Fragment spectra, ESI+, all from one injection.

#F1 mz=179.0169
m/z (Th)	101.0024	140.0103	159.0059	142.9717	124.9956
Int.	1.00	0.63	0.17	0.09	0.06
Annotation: Ion formula probably C4H12NaO2S2+. This scan alone may not settle the call. RT 0.8 min.
Peak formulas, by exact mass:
- 101.0024 C2H6NaOS+

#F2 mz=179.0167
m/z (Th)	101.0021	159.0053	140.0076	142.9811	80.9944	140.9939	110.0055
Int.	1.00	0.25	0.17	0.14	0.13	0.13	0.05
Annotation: Ion formula probably C4H12NaO2S2+. This scan alone may not settle the call. RT 0.8 min.
Peak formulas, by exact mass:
- 101.0021 C2H6NaOS+

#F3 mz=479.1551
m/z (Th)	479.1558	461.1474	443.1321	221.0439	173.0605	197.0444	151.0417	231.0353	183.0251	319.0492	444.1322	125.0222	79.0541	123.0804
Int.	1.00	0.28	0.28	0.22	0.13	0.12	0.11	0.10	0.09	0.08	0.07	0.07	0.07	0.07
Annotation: Ion formula probably C23H27O11+. RT 2.7 min.
Peak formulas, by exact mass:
- 479.1558 C23H27O11+ (precursor)
- 461.1474 C23H25O10+
- 443.1321 C23H23O9+
- 231.0353 C5H11O10+
- 221.0439 C11H9O5+
- 197.0444 C9H9O5+
- 173.0605 C11H9O2+
- 125.0222 C6H5O3+
- 123.0804 C8H11O+
- 79.0541 C6H7+

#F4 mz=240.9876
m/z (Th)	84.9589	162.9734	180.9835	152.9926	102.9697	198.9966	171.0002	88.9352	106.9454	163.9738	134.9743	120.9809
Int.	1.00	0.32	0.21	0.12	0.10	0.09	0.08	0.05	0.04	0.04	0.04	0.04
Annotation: Likely inorganic or metal-containing ion. RT 7.9 min.

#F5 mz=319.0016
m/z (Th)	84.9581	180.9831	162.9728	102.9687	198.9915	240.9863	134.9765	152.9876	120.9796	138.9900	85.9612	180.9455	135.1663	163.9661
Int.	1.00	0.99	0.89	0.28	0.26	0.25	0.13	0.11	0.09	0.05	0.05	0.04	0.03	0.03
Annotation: Likely inorganic or metal-containing ion. RT 8.0 min.

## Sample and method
Instrument: Maxis II HD Bruker q-TOF
Study design: A spectral library of natural product standards from the NIH NGC collection, analysed by untargeted LC-MS/MS in positive ionization mode. Each run is a pooled well of pure compounds from a 96-well plate, so there are no experimental groups to compare.
This injection: run type: standard; material: (2R)-2-[(1R)-1-hydroxypentyl]-4-methyl-5-oxo-2H-furan-3-carboxylic acid
Data set: NIH NGC Natural Products 2406 Standards analyzed by untargeted LC-MS/MS in positive ionization mode - part 1
